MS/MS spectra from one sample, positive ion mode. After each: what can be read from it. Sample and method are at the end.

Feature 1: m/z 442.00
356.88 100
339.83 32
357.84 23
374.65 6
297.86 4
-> Reads as inorganic or metal-containing ion. Confidence 0.65. Retention 1027 s.

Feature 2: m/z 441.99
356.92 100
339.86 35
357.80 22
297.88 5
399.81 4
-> Reads as inorganic or metal-containing ion. Confidence 0.65. Retention 1089 s.

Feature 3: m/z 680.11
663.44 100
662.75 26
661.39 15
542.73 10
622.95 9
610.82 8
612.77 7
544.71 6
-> Reads as inorganic or metal-containing ion. Confidence 0.65. Retention 2413 s.

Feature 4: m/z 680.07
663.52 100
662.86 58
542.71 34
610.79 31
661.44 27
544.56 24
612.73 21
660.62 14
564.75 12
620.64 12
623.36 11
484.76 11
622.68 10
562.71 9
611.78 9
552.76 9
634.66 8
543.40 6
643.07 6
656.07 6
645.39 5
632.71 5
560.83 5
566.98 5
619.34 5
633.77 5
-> Reads as inorganic or metal-containing ion. Confidence 0.65. Retention 2436 s.

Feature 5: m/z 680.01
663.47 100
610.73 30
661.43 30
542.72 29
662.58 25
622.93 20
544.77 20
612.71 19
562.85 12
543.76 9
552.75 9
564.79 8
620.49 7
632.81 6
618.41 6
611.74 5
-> Reads as inorganic or metal-containing ion. Confidence 0.65. Retention 2442 s.

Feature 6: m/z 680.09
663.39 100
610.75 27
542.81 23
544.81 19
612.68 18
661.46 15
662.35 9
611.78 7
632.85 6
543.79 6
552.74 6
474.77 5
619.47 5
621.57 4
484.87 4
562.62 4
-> Reads as inorganic or metal-containing ion. Confidence 0.65. Retention 2452 s.

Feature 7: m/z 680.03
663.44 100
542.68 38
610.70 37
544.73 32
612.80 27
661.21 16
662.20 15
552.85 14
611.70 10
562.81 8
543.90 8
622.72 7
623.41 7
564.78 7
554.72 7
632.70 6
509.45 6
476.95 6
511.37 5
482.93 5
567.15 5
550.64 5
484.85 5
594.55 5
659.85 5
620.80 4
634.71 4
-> Reads as inorganic or metal-containing ion. Confidence 0.65. Retention 2457 s.

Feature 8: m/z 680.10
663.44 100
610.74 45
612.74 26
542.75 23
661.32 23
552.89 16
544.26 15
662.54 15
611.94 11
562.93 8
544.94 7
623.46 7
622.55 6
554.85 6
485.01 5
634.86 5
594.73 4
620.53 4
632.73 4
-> Reads as inorganic or metal-containing ion. Confidence 0.65. Retention 2468 s.

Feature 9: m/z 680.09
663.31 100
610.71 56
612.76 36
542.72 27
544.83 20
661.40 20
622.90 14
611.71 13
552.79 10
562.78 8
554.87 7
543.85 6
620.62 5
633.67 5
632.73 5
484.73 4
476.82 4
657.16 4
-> Reads as inorganic or metal-containing ion. Confidence 0.65. Retention 2497 s.

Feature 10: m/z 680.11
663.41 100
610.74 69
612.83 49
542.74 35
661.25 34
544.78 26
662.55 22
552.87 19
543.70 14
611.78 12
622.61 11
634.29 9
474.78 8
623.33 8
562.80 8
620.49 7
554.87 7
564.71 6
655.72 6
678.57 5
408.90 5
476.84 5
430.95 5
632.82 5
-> Reads as inorganic or metal-containing ion. Confidence 0.65. Retention 2514 s.

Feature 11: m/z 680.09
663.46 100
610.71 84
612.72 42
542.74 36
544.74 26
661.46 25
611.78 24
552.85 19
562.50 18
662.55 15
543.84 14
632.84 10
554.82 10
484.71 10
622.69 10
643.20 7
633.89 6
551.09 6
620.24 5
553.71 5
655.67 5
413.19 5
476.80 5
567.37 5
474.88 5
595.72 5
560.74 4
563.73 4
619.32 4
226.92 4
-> Reads as inorganic or metal-containing ion. Confidence 0.65. Retention 2526 s.

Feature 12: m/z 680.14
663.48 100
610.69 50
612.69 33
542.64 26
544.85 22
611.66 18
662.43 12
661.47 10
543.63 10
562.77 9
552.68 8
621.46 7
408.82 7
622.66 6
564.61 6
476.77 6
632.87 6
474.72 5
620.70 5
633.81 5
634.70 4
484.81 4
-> Reads as inorganic or metal-containing ion. Confidence 0.65. Retention 2531 s.

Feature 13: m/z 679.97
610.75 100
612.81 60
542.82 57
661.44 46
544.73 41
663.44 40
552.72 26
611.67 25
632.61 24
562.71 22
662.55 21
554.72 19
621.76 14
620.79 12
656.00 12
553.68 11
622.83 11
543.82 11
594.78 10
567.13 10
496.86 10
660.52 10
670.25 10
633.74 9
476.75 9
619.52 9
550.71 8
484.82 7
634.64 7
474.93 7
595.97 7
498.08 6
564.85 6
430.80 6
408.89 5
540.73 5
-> Reads as inorganic or metal-containing ion. Confidence 0.65. Retention 2556 s.

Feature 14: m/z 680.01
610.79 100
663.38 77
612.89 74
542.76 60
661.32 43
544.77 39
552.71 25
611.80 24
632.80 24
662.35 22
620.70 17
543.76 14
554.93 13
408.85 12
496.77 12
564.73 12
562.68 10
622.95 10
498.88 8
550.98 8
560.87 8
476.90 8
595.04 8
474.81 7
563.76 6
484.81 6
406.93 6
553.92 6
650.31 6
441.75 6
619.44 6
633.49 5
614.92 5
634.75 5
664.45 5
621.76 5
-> Reads as inorganic or metal-containing ion. Confidence 0.65. Retention 2562 s.

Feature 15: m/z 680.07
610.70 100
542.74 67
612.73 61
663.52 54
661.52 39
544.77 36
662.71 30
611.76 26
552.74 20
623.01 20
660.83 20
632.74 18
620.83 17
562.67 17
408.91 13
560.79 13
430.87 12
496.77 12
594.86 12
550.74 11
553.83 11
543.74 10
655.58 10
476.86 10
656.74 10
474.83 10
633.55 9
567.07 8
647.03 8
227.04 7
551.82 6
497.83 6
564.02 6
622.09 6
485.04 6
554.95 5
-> Reads as inorganic or metal-containing ion. Confidence 0.65. Retention 2571 s.

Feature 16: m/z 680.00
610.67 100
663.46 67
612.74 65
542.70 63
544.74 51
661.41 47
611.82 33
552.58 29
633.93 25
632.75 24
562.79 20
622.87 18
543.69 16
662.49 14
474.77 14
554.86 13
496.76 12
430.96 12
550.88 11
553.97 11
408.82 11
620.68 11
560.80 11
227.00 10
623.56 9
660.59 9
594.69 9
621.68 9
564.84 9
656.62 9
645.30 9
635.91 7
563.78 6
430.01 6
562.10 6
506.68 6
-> Reads as inorganic or metal-containing ion. Confidence 0.65. Retention 2586 s.

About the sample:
Species: Pelagomonas sp.
Instrument: LTQ XL
Preparation in this study: Total lipid extracts of phytoplankton cultures analysed by LC-MS on an LTQ XL in positive ion mode.
Method: LTQ XL, positive mode
Medium: iron-free medium
Extract: total lipid extract
Strain: CCMP1756
Title: Eukaryotic marine phytoplankton cultures total lipid extracts positive mode
Accession: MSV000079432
